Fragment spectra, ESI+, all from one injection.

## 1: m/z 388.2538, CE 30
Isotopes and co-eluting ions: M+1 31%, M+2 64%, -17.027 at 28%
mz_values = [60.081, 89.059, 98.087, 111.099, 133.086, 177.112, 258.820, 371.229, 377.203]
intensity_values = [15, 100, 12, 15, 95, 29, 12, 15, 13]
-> Likely Octaethylene glycol, OCCOCCOCCOCCOCCOCCOCCOCCO (C16H34O9, [M+NH4]+). Class: Organooxygen compounds. (p = 0.88). RT 0.7 min.
Candidates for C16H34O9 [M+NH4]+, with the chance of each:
Octaethylene glycol, OCCOCCOCCOCCOCCOCCOCCOCCO, p=88%
not listed, p=12%
Peaks:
89.059 C4H9O2+ (*CCOCCO)
133.086 C6H13O3+ (*CCOCCOCCO)
177.112 C8H17O4+ (*CCOCCOCCOCCO)

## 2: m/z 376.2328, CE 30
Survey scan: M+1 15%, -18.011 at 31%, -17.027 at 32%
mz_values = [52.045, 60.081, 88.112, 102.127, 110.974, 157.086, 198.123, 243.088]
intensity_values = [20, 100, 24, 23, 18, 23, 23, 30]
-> Tentative composition C18H34NO7+. This scan alone may not settle the call. (p = 0.80). RT 0.7 min.
Peaks:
60.081 C3H10N+
88.112 C5H14N+
102.127 C6H16N+
157.086 C8H13O3+

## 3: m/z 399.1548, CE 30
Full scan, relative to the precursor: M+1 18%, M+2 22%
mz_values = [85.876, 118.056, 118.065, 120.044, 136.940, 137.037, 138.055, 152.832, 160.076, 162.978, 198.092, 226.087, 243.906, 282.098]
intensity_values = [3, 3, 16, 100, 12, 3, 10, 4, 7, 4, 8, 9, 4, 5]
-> [M+H]+ of C21H22N2O6; best candidate, uncertain: Nc1ccccc1C(=O)OCC1OC(n2ccc3ccccc32)C(O)C(O)C1O. (p = 0.65). RT 0.7 min.
Candidates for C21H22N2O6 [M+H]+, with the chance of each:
Nc1ccccc1C(=O)OCC1OC(n2ccc3ccccc32)C(O)C(O)C1O, p=65%
not listed, p=35%
Peaks:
118.065 C8H8N+
120.044 C7H6NO+
138.055 C7H8NO2+
160.076 C10H10NO+
198.092 C13H12NO+
282.098 C13H16NO6+

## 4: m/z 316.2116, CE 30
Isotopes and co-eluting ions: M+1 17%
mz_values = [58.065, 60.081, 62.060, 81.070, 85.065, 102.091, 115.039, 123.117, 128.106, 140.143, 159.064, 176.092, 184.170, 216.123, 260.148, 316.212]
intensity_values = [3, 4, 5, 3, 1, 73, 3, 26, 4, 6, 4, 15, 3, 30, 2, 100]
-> [M+H]+ of C16H29NO5; best candidate, uncertain: COC(=O)CCC(=O)OCCN1C(C)(C)CC(O)CC1(C)C. Class: Fatty Acyls. (p = 0.60). RT 0.7 min.
Candidates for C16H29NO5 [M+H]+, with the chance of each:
COC(=O)CCC(=O)OCCN1C(C)(C)CC(O)CC1(C)C, p=60%
C=C(CC(=O)OC)OOCCN1C(C)(C)CC(O)CC1(C)C, p=7%
COC(=O)CCC(=O)OCCN1C(C)(C)CCC(O)C1(C)C, p=5%
not listed, p=28%
Peaks:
58.065 C3H8N+
60.081 C3H10N+
62.060 C2H8NO+
102.091 C5H12NO+
115.039 C5H7O3+
123.117 C9H15+
128.106 C7H14NO+
140.143 C9H18N+
159.064 C7H11O4+
176.092 C7H14NO4+
216.123 C10H18NO4+
316.212 C16H30NO5+ precursor

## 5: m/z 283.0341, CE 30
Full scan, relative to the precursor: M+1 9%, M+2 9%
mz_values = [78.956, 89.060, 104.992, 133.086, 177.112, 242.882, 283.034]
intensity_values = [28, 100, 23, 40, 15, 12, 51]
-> By mass alone: 89.060 C4H9O2+. Possible markers: 89.060 (polyethylene glycol unit). RT 0.7 min.

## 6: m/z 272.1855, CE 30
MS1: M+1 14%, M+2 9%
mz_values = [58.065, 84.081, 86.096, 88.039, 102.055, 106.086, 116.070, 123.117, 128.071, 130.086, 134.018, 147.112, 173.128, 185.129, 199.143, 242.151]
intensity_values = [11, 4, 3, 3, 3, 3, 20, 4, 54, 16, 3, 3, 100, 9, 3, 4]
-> Likely formula C14H25NO4 ([M+H]+, ion C14H26NO4+). Class: Fatty Acyls. This scan alone may not settle the call. (p = 0.91). RT 0.7 min.
Candidates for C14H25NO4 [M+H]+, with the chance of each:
COC(=O)CCC(=O)OC1CC(C)(C)NC(C)(C)C1, p=22%
CC1(C)CC(OC(=O)CCCC(=O)O)CC(C)(C)N1, p=20%
CC(CC(=O)OC1CC(C)(C)NC(C)(C)C1)C(=O)O, p=4%
not listed, p=54%
Peaks:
58.065 C3H8N+
84.081 C5H10N+
116.070 C5H10NO2+
123.117 C9H15+
128.071 C6H10NO2+
130.086 C6H12NO2+

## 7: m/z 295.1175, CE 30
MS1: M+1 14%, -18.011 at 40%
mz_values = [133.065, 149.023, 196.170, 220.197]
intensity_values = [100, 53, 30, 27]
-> Tentative composition C15H19O6+. (p = 0.90). RT 0.7 min.
Peaks:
133.065 C9H9O+
149.023 C8H5O3+

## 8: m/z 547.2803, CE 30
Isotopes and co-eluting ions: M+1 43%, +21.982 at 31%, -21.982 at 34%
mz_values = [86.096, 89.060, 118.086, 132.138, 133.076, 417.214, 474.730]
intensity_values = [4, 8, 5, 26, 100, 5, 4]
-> Candidate ion formulas, none certain: C32H39N2O6+ (92% of fragment height). If C32H39N2O6+: fragments: 133.076 C8H9N2+, 132.138 C7H18NO+, 118.086 C5H12NO2+. RT 0.7 min.

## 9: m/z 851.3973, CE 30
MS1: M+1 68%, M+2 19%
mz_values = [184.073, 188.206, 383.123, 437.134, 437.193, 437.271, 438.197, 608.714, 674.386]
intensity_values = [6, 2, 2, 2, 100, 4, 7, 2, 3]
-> Tentative composition C48H60NaO12+. (p = 0.73). RT 0.7 min.
Peaks:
437.193 C24H30NaO6+

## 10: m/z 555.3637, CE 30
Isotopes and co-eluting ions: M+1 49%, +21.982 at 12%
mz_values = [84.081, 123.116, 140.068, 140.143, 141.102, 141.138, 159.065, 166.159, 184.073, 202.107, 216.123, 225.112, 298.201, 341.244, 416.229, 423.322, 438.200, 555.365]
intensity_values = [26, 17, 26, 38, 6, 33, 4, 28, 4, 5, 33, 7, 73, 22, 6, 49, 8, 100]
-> Likely formula C29H50N2O8 ([M+H]+, ion C29H51N2O8+). This scan alone may not settle the call. (p = 0.83). RT 0.7 min.
Peaks:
84.081 C5H10N+
123.116 C9H15+
140.143 C9H18N+
141.102 C7H13N2O+
141.138 C8H17N2+
159.065 C7H11O4+
166.159 C11H20N+
202.107 C9H16NO4+
216.123 C10H18NO4+
225.112 C12H17O4+
298.201 C16H28NO4+
341.244 C18H33N2O4+
555.365 C29H51N2O8+ precursor

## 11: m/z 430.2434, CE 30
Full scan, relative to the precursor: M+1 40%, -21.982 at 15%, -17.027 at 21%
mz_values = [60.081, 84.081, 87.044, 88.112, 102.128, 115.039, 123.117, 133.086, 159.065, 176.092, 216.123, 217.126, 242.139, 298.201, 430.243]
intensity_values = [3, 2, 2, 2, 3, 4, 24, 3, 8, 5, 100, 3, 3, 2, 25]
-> Likely COC(=O)CCC(=O)OCCN1C(C)(C)CC(OC(=O)CCC(=O)OC)CC1(C)C (C21H35NO8, [M+H]+). Class: Carboxylic acids and derivatives. (p = 0.77). RT 0.7 min.
Candidates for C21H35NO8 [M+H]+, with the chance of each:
COC(=O)CCC(=O)OCCN1C(C)(C)CC(OC(=O)CCC(=O)OC)CC1(C)C, p=77%
not listed, p=23%
Peaks:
115.039 C5H7O3+ (*C(=O)CCC(=O)OC)
123.117 C9H15+
159.065 C7H11O4+ (*CCOC(=O)CCC(=O)OC)
176.092 C7H14NO4+
216.123 C10H18NO4+
430.243 C21H36NO8+ precursor

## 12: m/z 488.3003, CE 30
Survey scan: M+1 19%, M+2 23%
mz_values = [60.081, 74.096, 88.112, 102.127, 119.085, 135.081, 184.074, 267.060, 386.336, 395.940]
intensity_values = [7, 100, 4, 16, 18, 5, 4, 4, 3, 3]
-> Tentative composition C28H42NO6+. This scan alone may not settle the call. (p = 0.83). RT 0.7 min.
Peaks:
60.081 C3H10N+
74.096 C4H12N+
102.127 C6H16N+
119.085 C9H11+
135.081 C9H11O+

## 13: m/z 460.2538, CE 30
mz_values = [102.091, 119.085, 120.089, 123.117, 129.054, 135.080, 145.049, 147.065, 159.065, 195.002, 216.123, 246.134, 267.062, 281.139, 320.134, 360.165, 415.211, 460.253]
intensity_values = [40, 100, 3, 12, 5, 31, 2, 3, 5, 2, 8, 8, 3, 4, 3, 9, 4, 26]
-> Candidate ion formulas, none certain: C22H38NO9+ (85% of fragment height). If C22H38NO9+: assigned ions: 360.165 C16H26NO8+, 281.139 C15H21O5+, 246.134 C11H20NO5+, 216.123 C10H18NO4+, 159.065 C7H11O4+, 135.080 C9H11O+, 129.054 C6H9O3+, 123.117 C9H15+, 119.085 C9H11+. The spectrum may be mixed. RT 0.7 min.

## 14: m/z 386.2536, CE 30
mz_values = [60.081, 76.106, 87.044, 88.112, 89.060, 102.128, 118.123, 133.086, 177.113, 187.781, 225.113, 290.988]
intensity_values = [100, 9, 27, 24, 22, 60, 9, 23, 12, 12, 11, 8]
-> Tentative composition C20H36NO6+. This scan alone may not settle the call. (p = 0.85) The spectrum may be mixed. RT 0.7 min.
Peaks:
60.081 C3H10N+
87.044 C4H7O2+
88.112 C5H14N+
89.060 C4H9O2+
102.128 C6H16N+
118.123 C6H16NO+
133.086 C6H13O3+
177.113 C8H17O4+

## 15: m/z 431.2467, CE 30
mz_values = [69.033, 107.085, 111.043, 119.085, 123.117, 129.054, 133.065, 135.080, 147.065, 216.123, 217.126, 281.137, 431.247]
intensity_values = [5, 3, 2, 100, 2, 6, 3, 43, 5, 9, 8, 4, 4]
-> Ion formula C21H36NO8+; adduct and structure open. What was isolated is the M+1 isotope of that ion. (p = 0.96). RT 0.7 min.

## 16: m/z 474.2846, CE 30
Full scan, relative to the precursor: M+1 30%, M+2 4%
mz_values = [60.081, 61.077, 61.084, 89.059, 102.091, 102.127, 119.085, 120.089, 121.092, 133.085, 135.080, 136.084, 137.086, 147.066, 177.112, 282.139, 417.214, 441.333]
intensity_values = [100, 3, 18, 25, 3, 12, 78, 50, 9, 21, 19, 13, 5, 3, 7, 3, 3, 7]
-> By mass alone: 135.080 C9H11O+, 133.085 C6H13O3+, 119.085 C9H11+, 102.127 C6H16N+, 89.059 C4H9O2+, 60.081 C3H10N+. Possible markers: 133.085 (polyethylene glycol unit), 89.059 (polyethylene glycol unit). RT 0.7 min.

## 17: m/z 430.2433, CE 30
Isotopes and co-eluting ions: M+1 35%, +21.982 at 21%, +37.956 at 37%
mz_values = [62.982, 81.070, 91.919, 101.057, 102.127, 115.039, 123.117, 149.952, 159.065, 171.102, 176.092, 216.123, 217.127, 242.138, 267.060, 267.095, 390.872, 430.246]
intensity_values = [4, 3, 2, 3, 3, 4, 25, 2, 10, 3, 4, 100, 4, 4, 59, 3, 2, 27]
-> [M+H]+ of C21H35NO8; best candidate, uncertain: COC(=O)CCC(=O)OCCN1C(C)(C)CC(OC(=O)CCC(=O)OC)CC1(C)C. Class: Carboxylic acids and derivatives. (p = 0.64). RT 0.8 min.
Candidates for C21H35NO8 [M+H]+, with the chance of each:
COC(=O)CCC(=O)OCCN1C(C)(C)CC(OC(=O)CCC(=O)OC)CC1(C)C, p=64%
CC1(C)CC(OC(=O)CCCC(=O)O)CC(C)(C)N1CCOC(=O)CCCC(=O)O (in silico), p=3%
not listed, p=33%
Peaks:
123.117 C9H15+
159.065 C7H11O4+
216.123 C10H18NO4+
242.138 C12H20NO4+
430.246 C21H36NO8+ precursor

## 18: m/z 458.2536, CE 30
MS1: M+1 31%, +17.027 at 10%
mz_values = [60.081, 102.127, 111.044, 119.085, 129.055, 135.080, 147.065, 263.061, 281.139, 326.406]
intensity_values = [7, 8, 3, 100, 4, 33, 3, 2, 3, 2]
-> Candidate ion formulas, none certain: C26H36NO6+ (80% of fragment height). If C26H36NO6+: fragment formulas: 135.080 C9H11O+, 119.085 C9H11+, 102.127 C6H16N+, 60.081 C3H10N+. RT 0.7 min.

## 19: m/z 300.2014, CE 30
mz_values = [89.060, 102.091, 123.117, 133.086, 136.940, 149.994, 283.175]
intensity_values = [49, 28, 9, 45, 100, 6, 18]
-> Ion formula C12H30NO7+; adduct and structure open. Class: Organooxygen compounds. This scan alone may not settle the call. (p = 0.98) The spectrum may be mixed. RT 0.7 min.
Peaks:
89.060 C4H9O2+
123.117 C9H15+
133.086 C6H13O3+
283.175 C12H27O7+ loss of NH3

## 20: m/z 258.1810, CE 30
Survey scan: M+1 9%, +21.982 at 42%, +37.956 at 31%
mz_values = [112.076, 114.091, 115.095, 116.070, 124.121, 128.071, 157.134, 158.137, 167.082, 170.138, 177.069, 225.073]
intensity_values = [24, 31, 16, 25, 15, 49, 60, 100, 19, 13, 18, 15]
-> Tentative composition C12H24N3O3+. This scan alone may not settle the call. RT 0.7 min.

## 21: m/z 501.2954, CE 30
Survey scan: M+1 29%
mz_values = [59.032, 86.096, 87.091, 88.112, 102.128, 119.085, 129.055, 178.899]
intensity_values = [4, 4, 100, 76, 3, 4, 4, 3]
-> Candidate ion formulas, none certain: C28H41N2O6+ (88% of fragment height). If C28H41N2O6+: peaks explained: 129.055 C6H9O3+, 119.085 C9H11+, 88.112 C5H14N+, 87.091 C4H11N2+, 86.096 C5H12N+. RT 0.7 min.

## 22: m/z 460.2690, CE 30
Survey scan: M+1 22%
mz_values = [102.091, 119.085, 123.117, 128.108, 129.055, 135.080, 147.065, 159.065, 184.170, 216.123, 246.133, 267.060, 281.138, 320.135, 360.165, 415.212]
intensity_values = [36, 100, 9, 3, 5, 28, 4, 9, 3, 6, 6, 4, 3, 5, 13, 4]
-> Candidate ion formulas, none certain: C26H38NO6+ (69% of fragment height). If C26H38NO6+: main product ions: 246.133 C11H20NO5+, 216.123 C10H18NO4+, 159.065 C7H11O4+, 135.080 C9H11O+, 129.055 C6H9O3+, 123.117 C9H15+, 119.085 C9H11+, 102.091 C5H12NO+. RT 0.8 min.

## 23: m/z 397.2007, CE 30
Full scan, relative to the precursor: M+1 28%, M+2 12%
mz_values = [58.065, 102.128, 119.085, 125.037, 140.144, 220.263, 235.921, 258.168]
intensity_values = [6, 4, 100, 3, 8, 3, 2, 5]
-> Ion formula C24H29O5+; adduct and structure open. This scan alone may not settle the call. (p = 0.94). RT 0.7 min.
Candidates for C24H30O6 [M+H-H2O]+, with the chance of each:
Dimethyldibenzylidene sorbitol, Cc1ccc(C2OC3COC(c4ccc(C)c(C)c4)OC3C(C(O)CO)O2)cc1C, p=17%
Cc1ccc(C)c(C2OC3COC(c4cc(C)ccc4C)OC3C(C(O)CO)O2)c1, p=6%
not listed, p=77%
Peaks:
119.085 C9H11+

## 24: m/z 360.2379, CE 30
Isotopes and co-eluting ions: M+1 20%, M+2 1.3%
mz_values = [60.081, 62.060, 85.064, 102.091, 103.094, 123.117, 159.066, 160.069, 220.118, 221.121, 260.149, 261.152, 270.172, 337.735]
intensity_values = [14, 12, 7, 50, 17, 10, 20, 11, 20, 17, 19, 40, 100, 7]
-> Ion formula C18H34NO6+; adduct and structure open. This scan alone may not settle the call. RT 0.7 min.

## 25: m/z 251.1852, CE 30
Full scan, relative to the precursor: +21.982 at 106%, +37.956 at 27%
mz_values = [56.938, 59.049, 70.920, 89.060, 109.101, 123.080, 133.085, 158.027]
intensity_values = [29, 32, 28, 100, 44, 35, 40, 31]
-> Tentative composition C12H27O5+. (p = 0.71). RT 0.7 min.
Candidates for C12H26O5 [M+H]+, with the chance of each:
Tetraethyleneglycol monobutyl ether, CCCCOCCOCCOCCOCCO, p=10%
not listed, p=90%
Peaks:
59.049 C3H7O+
89.060 C4H9O2+
109.101 C8H13+
123.080 C8H11O+
133.085 C6H13O3+

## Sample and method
Organism or sample type: Caenorhabditis elegans
Mass spectrometer: Thermo Orbitrap ID-X Tribrid
Study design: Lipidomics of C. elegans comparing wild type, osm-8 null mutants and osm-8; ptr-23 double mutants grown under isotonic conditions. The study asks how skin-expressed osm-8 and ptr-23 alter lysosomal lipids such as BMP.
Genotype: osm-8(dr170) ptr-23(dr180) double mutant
Time: day 1 adult
Material: whole worms (day 1 adults)
Medium: NGM plates with OP50, 51 mM NaCl
Method: positive mode lipidomics, C18
Title: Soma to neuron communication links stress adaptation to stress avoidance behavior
